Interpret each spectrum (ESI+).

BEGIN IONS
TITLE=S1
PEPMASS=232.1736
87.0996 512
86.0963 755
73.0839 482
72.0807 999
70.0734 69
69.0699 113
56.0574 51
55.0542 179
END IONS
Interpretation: Tentatively ValylIsoleucine, CCC(C)C(NC(=O)C(N)C(C)C)C(=O)O or a related isomer (C11H22N2O3, [M+H]+). Likely class: Carboxylic acids and derivatives. The selected precursor is its M+1 isotope peak. (p = 0.51). Retention 5.6 min. CE 50.

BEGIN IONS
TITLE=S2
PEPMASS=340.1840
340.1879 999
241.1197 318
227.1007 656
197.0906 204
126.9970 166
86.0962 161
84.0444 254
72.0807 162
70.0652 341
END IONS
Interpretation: Small ions: 86.0962 C5H12N+, 84.0444 C4H6NO+, 72.0807 C4H10N+, 70.0652 C4H8N+. Ranked ion formulas (unconfirmed): C14H27N3NaO5+, score 0.11. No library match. Retention 5.6 min. CE 50.

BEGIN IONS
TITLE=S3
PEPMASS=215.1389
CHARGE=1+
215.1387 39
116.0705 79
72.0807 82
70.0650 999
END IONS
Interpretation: Likely H-Pro-Val-OH, CC(C)C(NC(=O)C1CCCN1)C(=O)O or a close isomer (C10H18N2O3, [M+H]+). Likely class: Carboxylic acids and derivatives. (p = 0.78). Retention 5.6 min. CE 50.
Chance of each structure for C10H18N2O3 [M+H]+: H-Pro-Val-OH, CC(C)C(NC(=O)C1CCCN1)C(=O)O, p=0.78 | none of these, p=0.22
Assigned peaks: 70.0650: C4H8N+ | 72.0807: C4H10N+ | 116.0705: C5H10NO2+ loss of C5H9NO | 215.1387: C10H19N2O3+ (precursor)

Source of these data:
Organism or sample type: Escherichia coli
MS platform: Thermo Orbitrap Exploris 240
Strain: clinical isolate
Material: culture supernatant
Time: 0 h
Dose: 4x MIC
Project: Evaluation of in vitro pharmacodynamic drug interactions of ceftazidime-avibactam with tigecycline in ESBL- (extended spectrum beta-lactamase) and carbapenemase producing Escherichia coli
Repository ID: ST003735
